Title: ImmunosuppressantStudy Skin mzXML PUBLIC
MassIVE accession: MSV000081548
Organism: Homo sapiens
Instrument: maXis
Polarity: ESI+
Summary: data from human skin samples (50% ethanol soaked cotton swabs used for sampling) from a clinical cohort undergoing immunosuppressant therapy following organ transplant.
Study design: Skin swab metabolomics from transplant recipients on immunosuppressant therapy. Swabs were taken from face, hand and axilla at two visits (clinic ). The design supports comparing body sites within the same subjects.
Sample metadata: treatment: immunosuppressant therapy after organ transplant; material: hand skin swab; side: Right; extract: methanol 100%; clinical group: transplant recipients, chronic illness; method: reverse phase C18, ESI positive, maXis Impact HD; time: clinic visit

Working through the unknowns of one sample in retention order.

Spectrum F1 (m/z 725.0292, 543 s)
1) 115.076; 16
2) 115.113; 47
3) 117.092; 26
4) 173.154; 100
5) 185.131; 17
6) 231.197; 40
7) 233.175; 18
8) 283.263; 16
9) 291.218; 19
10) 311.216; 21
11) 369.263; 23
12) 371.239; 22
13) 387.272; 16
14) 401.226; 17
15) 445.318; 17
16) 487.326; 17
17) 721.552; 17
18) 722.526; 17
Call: Small ions: 173.154 C10H21O2+, 117.092 C6H13O2+, 115.113 C7H15O+.

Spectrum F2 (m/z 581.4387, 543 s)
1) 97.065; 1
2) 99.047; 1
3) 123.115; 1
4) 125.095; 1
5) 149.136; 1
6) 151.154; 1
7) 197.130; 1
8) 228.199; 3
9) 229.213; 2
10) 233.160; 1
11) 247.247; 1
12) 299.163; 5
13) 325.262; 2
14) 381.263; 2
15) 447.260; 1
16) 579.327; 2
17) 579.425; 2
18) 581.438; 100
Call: Ion formula probably C32H62NaO7+. This ion alone may not settle the call.

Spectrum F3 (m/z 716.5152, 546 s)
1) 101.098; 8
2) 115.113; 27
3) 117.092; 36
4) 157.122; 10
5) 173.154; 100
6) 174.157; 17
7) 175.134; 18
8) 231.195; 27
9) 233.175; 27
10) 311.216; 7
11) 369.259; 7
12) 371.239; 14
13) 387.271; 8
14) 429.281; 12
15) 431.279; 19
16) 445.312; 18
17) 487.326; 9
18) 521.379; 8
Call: Small ions: 173.154 C10H21O2+, 117.092 C6H13O2+, 115.113 C7H15O+.

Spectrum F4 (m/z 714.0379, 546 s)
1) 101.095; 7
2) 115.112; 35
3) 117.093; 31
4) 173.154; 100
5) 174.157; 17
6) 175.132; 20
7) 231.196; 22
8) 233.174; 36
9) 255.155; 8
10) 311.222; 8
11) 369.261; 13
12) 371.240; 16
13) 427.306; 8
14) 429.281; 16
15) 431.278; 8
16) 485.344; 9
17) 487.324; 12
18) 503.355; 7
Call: Small ions: 173.154 C10H21O2+, 115.112 C7H15O+.

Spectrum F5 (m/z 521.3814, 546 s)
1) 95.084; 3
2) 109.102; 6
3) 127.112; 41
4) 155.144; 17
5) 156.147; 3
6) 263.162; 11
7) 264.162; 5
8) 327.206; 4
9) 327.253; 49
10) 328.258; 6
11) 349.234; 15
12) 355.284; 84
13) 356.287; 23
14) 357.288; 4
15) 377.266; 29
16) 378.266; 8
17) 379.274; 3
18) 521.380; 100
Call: Ion formula probably C29H54NaO6+.
Peaks:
  521.380 = C29H54NaO6+ (precursor)
  377.266 = C21H38NaO4+
  349.234 = C19H34NaO4+
  327.253 = C19H35O4+
  263.162 = C14H24NaO3+
  155.144 = C10H19O+
  127.112 = C8H15O+
  109.102 = C8H13+

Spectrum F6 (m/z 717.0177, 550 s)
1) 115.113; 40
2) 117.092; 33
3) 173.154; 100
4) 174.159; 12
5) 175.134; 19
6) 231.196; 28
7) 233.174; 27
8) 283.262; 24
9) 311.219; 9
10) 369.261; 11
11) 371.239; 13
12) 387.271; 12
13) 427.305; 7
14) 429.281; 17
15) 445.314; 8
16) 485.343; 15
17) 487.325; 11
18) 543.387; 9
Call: Small ions: 173.154 C10H21O2+, 117.092 C6H13O2+, 115.113 C7H15O+.

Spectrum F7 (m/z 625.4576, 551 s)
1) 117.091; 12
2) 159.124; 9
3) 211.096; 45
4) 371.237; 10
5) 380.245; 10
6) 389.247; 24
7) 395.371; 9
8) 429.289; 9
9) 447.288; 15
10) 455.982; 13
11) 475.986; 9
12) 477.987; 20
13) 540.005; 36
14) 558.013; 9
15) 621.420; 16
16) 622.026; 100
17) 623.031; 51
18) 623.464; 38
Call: Small ions: 159.124 C6H15N4O+.

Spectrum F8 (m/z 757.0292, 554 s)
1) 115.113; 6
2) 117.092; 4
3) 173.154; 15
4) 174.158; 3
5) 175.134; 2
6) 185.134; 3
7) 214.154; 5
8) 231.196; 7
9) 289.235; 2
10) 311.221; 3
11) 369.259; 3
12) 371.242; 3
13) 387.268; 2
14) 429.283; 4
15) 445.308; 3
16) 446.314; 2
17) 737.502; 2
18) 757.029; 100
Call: Small ions: 173.154 C10H21O2+, 117.092 C6H13O2+, 115.113 C7H15O+.

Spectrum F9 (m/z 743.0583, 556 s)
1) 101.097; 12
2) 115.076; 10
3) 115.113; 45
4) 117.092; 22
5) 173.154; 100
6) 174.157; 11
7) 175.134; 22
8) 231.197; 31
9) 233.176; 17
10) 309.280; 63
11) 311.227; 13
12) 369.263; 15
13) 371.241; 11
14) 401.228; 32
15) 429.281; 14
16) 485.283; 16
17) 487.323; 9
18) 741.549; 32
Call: Small ions: 173.154 C10H21O2+, 117.092 C6H13O2+.

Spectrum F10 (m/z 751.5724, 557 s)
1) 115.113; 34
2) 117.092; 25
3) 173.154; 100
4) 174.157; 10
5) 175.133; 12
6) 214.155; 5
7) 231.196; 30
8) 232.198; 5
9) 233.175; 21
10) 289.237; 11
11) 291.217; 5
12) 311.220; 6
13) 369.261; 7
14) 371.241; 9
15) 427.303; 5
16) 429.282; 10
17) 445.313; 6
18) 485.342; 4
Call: Small ions: 173.154 C10H21O2+, 117.092 C6H13O2+, 115.113 C7H15O+.

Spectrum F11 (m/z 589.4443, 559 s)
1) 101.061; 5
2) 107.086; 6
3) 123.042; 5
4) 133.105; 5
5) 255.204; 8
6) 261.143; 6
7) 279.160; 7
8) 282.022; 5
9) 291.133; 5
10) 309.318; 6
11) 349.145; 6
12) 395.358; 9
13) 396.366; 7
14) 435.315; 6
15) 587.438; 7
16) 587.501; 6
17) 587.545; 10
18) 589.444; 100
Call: Ion formula probably C36H61O6+. This scan alone may not settle the call.

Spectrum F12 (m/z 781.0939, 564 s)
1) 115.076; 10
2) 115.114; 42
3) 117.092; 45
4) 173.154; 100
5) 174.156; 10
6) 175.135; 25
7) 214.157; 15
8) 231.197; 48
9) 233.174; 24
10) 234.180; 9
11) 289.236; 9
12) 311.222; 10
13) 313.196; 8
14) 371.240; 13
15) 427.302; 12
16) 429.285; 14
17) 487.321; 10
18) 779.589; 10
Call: Small ions: 173.154 C10H21O2+, 117.092 C6H13O2+, 115.076 C6H11O2+.

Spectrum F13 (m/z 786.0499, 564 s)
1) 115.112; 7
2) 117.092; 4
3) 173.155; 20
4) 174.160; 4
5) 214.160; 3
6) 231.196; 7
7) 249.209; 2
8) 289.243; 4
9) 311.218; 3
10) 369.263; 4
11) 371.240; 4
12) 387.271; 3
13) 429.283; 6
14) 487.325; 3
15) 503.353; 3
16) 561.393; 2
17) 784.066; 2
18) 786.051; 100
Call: Small ions: 117.092 C6H13O2+, 115.112 C7H15O+.

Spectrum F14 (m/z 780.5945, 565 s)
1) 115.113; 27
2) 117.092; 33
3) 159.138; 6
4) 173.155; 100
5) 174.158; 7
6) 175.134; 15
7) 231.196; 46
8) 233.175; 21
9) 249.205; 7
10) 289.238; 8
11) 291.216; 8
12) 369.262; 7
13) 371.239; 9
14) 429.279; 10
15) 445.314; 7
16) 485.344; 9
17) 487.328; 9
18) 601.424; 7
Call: Small ions: 173.155 C10H21O2+, 115.113 C7H15O+.

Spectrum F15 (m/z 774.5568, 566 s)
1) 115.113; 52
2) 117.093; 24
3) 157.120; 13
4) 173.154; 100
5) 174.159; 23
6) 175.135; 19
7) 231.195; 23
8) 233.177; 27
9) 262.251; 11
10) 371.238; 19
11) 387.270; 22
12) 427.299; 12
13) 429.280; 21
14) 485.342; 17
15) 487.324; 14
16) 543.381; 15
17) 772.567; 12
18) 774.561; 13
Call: Small ions: 173.154 C10H21O2+.

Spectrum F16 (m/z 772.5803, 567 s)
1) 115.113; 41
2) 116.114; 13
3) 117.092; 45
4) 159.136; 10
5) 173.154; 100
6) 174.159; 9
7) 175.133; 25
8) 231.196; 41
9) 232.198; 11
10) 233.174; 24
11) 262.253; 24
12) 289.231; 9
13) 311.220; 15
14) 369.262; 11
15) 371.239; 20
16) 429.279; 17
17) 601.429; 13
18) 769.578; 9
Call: Small ions: 173.154 C10H21O2+, 117.092 C6H13O2+, 115.113 C7H15O+.

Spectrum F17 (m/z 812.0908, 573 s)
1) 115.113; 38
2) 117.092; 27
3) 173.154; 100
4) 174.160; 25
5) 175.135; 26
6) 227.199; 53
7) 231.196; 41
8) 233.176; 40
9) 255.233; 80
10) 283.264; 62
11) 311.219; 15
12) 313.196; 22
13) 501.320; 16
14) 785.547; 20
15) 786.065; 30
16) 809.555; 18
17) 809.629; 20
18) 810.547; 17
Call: Small ions: 173.154 C10H21O2+.

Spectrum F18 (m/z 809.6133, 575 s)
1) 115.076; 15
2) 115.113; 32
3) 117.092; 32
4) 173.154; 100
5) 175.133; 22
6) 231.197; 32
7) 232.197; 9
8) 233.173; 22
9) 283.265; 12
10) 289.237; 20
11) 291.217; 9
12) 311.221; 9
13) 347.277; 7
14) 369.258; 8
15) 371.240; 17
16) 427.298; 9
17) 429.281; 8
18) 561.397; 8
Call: Small ions: 173.154 C10H21O2+, 117.092 C6H13O2+, 115.113 C7H15O+, 115.076 C6H11O2+.

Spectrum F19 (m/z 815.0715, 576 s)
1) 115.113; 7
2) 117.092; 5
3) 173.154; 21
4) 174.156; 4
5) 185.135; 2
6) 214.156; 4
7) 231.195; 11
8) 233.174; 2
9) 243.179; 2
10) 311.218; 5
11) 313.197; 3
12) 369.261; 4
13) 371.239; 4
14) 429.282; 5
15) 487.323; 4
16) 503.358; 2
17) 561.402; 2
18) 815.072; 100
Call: Small ions: 117.092 C6H13O2+, 115.113 C7H15O+.

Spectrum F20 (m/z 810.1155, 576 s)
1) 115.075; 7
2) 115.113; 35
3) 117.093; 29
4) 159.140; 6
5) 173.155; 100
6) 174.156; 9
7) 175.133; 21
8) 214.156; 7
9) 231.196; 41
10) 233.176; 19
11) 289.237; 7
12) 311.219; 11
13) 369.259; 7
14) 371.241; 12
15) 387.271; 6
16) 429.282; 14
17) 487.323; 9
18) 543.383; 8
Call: Small ions: 173.155 C10H21O2+, 115.113 C7H15O+.

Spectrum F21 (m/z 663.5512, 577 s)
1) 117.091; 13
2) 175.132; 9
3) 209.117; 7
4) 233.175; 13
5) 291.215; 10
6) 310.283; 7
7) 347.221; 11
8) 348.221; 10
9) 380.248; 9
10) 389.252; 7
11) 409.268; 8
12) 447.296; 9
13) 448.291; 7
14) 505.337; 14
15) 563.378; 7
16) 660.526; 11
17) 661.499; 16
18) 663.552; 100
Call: Ion formula probably C41H75O6+. This scan alone may not settle the call.

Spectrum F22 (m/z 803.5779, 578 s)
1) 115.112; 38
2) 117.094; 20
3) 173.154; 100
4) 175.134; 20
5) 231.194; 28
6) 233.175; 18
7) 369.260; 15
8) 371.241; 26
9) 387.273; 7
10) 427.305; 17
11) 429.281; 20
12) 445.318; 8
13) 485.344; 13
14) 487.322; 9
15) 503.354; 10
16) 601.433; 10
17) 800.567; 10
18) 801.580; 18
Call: Small ions: 173.154 C10H21O2+, 115.112 C7H15O+.

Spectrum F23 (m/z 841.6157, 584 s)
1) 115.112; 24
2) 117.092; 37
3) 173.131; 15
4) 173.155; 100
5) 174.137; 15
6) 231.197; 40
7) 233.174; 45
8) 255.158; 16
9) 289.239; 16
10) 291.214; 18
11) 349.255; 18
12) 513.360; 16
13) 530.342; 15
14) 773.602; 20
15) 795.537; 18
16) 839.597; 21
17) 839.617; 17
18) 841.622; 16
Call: Small ions: 173.155 C10H21O2+, 115.112 C7H15O+.

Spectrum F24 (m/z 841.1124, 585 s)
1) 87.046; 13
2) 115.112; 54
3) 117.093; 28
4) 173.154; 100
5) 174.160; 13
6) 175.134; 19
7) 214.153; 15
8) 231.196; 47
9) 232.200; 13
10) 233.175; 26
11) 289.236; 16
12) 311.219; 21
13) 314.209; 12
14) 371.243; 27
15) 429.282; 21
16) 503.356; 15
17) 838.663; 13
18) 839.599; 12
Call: Small ions: 173.154 C10H21O2+, 115.112 C7H15O+.

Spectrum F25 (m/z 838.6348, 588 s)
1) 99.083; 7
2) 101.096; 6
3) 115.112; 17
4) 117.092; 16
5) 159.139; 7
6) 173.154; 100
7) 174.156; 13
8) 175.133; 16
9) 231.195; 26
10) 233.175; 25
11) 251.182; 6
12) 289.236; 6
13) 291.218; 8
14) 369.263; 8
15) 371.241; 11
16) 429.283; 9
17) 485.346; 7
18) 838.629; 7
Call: Small ions: 173.154 C10H21O2+, 159.139 C9H19O2+, 117.092 C6H13O2+, 115.112 C7H15O+.

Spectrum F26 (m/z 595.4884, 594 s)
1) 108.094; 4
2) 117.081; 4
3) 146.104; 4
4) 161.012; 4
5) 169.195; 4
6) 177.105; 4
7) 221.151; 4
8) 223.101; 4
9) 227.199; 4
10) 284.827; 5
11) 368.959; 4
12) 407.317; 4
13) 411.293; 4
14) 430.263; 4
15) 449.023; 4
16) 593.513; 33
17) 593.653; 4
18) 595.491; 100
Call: Ion formula probably C34H68NaO6+. This ion alone may not settle the call.

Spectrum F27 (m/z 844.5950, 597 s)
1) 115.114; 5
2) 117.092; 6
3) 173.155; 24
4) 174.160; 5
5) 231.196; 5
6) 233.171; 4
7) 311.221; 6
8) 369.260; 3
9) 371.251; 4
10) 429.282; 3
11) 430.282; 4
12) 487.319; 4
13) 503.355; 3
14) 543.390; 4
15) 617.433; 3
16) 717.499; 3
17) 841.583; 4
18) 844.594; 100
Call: Small ions: 173.155 C10H21O2+, 117.092 C6H13O2+.
